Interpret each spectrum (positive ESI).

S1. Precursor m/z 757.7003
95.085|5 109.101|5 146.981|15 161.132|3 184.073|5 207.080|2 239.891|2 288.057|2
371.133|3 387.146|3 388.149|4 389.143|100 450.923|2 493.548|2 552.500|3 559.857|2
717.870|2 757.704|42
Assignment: Ion formula probably C48H94NaO4+. Another ion of the same compound would help confirm this. Much of the strong signal is not assigned to this ion. It comes off at 73.0 min.

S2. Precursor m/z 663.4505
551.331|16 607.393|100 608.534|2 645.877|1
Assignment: Ion formula probably C42H64O4P+. It comes off at 71.9 min.

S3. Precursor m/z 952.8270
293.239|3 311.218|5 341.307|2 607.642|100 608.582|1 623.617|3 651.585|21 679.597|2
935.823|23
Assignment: Ion formula C61H110NO6+; adduct and structure open. A better scan would help confirm this. It comes off at 71.9 min.

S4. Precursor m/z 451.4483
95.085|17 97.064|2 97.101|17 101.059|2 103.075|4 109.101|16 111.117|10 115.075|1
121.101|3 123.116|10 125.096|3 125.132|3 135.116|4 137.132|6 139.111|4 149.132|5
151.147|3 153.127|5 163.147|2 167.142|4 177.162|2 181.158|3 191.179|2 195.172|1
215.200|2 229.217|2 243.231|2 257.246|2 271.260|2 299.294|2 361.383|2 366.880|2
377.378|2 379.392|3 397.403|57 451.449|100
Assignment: Ranked ion formulas (unconfirmed): C30H59O2+, score 0.89. Assuming C30H59O2+: peaks explained: 397.403 C26H53O2+, 379.392 C26H51O+, 181.158 C12H21O+, 167.142 C11H19O+, 153.127 C10H17O+, 151.147 C11H19+, 149.132 C11H17+, 139.111 C9H15O+, 137.132 C10H17+, 135.116 C10H15+, 125.132 C9H17+, 125.096 C8H13O+, 123.116 C9H15+, 121.101 C9H13+, 111.117 C8H15+, 109.101 C8H13+, 103.075 C5H11O2+, 97.101 C7H13+, 95.085 C7H11+. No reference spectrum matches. It comes off at 72.2 min.

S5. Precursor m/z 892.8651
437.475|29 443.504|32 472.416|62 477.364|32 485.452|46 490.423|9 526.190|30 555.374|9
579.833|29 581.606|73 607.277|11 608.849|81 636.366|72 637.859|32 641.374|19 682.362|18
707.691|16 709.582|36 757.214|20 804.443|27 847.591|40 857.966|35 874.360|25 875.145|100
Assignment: Ion formula probably C57H114NO5+. It comes off at 72.1 min.

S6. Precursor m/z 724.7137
95.085|4 97.101|6(C7H13+) 111.116|3 123.117|3 164.011|3 167.144|3 186.120|2 241.214|3
257.247|10(C16H33O2+) 277.938|2 283.263|11(C18H35O2+) 285.278|11(C18H37O2+) 297.278|12(C19H37O2+) 299.298|3 311.294|90(C20H39O2+) 325.309|26(C21H41O2+)
339.325|100(C22H43O2+) 341.341|3 353.341|33(C23H45O2+) 355.355|5(C23H47O2+) 361.272|10 367.356|48(C24H47O2+) 369.371|10(C24H49O2+) 381.372|18(C25H49O2+)
383.387|3 395.388|41(C26H51O2+) 397.404|6(C26H53O2+) 409.403|30(C27H53O2+) 423.418|91(C28H55O2+) 437.434|25(C29H57O2+) 451.450|81(C30H59O2+) 465.467|8(C31H61O2+)
479.479|7 525.914|2 681.491|3 690.013|2
Assignment: [M+NH4]+ of C46H90O4; a weak lead is 2-hexadecanoyloxytetradecyl hexadecanoate, CCCCCCCCCCCCCCCC(=O)OCC(CCCCCCCCCCCC)OC(=O)CCCCCCCCCCCCCCC or something close to it. It comes off at 72.0 min.

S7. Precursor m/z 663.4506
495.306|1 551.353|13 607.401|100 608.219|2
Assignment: Ion formula C42H64O4P+; adduct and structure open. A better scan would help confirm this. It comes off at 73.0 min.

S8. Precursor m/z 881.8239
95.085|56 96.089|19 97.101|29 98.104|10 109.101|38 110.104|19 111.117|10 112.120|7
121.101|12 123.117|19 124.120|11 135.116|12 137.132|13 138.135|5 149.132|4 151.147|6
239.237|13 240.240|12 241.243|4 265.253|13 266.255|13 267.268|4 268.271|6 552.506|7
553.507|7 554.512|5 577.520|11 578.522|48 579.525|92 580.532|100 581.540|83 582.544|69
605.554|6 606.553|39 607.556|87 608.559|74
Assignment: Fragments with one fitting formula: 151.147 C11H19+, 137.132 C10H17+, 135.116 C10H15+, 123.117 C9H15+, 121.101 C9H13+, 111.117 C8H15+, 109.101 C8H13+, 97.101 C7H13+, 95.085 C7H11+. Formula: undetermined. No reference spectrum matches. It comes off at 72.1 min.

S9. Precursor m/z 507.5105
95.085|100(C7H11+) 97.065|11(C6H9O+) 97.101|59(C7H13+) 103.075|10(C5H11O2+) 107.085|10(C8H11+) 109.101|71(C8H13+) 111.080|11(C7H11O+) 111.117|28(C8H15+)
121.101|20(C9H13+) 123.117|35(C9H15+) 125.096|17(C8H13O+) 125.132|11(C9H17+) 131.108|5 135.116|23(C10H15+) 137.132|19(C10H17+) 139.112|18(C9H15O+)
149.132|22(C11H17+) 151.034|4 153.127|19(C10H17O+) 163.147|12(C12H19+) 167.143|7(C11H19O+) 181.158|7(C12H21O+) 205.195|7(C15H25+) 215.196|7
232.196|4 243.017|8 259.013|5 285.278|5(C18H37O2+) 322.785|5 342.755|5 453.465|29(C30H61O2+ (C4H6 lost)) 507.512|39(precursor)
Assignment: Ion formula probably C34H67O2+. It comes off at 72.3 min.

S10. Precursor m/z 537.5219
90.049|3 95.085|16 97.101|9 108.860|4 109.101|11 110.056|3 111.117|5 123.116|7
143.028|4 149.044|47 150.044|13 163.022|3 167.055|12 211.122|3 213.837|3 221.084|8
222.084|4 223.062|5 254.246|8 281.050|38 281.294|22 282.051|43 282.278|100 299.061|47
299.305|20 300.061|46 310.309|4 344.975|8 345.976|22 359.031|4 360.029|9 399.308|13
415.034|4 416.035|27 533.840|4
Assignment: Fragments with one fitting formula: 123.116 C9H15+, 111.117 C8H15+, 109.101 C8H13+, 97.101 C7H13+, 95.085 C7H11+. Formula: undetermined. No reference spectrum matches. It comes off at 72.8 min.

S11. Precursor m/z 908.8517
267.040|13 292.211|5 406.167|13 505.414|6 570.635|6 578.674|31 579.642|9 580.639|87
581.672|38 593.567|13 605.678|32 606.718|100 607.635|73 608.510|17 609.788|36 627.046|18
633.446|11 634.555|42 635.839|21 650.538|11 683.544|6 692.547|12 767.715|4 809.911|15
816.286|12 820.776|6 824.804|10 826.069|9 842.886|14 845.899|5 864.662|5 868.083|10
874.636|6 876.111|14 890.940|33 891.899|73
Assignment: Ion formula probably C57H112NO6+. The selected precursor is its M+2 isotope peak. It comes off at 72.9 min.

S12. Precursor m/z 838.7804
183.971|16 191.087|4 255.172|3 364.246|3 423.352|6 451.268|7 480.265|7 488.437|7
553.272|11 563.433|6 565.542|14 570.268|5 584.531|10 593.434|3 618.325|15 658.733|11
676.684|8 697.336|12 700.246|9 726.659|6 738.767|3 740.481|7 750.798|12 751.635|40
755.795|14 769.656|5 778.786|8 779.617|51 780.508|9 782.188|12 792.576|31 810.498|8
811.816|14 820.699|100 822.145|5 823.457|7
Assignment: Ion formula probably C52H104NO6+. It comes off at 71.8 min.

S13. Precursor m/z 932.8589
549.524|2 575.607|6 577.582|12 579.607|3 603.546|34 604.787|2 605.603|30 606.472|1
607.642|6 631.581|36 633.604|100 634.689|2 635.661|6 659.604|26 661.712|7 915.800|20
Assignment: Ion formula C59H114NO6+; adduct and structure open. It comes off at 72.9 min.

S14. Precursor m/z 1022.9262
95.086|13(C7H11+) 109.101|14(C8H13+) 157.122|11(C9H17O2+) 171.138|24(C10H19O2+) 185.153|37(C11H21O2+) 199.168|33(C12H23O2+) 213.184|38(C13H25O2+) 227.200|27(C14H27O2+)
241.180|13(C14H25O3+) 241.215|33(C15H29O2+) 245.174|11(C13H25O4+) 255.231|30(C16H31O2+) 269.246|28(C17H33O2+) 283.264|20 295.224|10 297.278|31(C19H37O2+)
299.220|13(C17H31O4+) 311.293|28(C20H39O2+) 313.233|8 323.259|10 325.310|12(C21H41O2+) 337.279|8 339.325|17(C22H43O2+) 353.341|13(C23H45O2+)
367.355|9(C24H47O2+) 381.371|9(C25H49O2+) 395.389|16(C26H51O2+) 397.405|16(C26H53O2+) 423.419|35(C28H55O2+) 425.434|15(C28H57O2+) 437.434|12(C29H57O2+) 451.449|81(C30H59O2+)
465.463|19 479.481|100(C32H63O2+) 493.497|16(C33H65O2+) 507.506|15
Assignment: Ion formula probably C63H124NO8+. A better scan would help confirm this. It comes off at 71.8 min.

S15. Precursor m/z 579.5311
93.070|1 95.085|46(C7H11+) 96.089|1 97.101|21(C7H13+) 98.104|1 99.080|1 99.117|1 109.101|35(C8H13+)
110.104|1 111.117|10(C8H15+) 113.132|1 121.101|1 122.104|1 123.117|21(C9H15+) 124.120|1 125.132|3(C9H17+)
135.117|1 137.132|10(C10H17+) 139.148|1 149.132|1 151.148|4(C11H19+) 165.163|3(C12H21+) 179.179|1 193.194|1
221.226|3(C16H29+) 239.236|15(C16H31O+) 240.241|1 249.257|2(C18H33+) 265.253|1 266.256|1 267.268|9(C18H35O+) 579.534|100(precursor)
Assignment: Ion formula probably C37H71O4+. It comes off at 72.2 min.

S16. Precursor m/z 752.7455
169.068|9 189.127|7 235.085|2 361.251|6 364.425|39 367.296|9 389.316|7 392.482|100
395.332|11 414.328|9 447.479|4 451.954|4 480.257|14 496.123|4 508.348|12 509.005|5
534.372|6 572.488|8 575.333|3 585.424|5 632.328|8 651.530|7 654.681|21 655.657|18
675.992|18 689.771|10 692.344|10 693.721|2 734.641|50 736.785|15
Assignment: Ion formula probably C48H98NO4+. A better scan would help confirm this. It comes off at 72.7 min.

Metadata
Organism: Mus musculus
Mass spectrometer: LTQ Orbitrap Velos
Run details: time: 6 days; material: brain cortex; extract: MPLEx chloroform/methanol, lipid phase; strain: C57BL/6J; method: LC-MS/MS lipidomics, positive mode, C18 150 mm; treatment: West Nile virus E218A mutant
Data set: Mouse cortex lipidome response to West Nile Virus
Keywords: omics, lipidomics, WNV
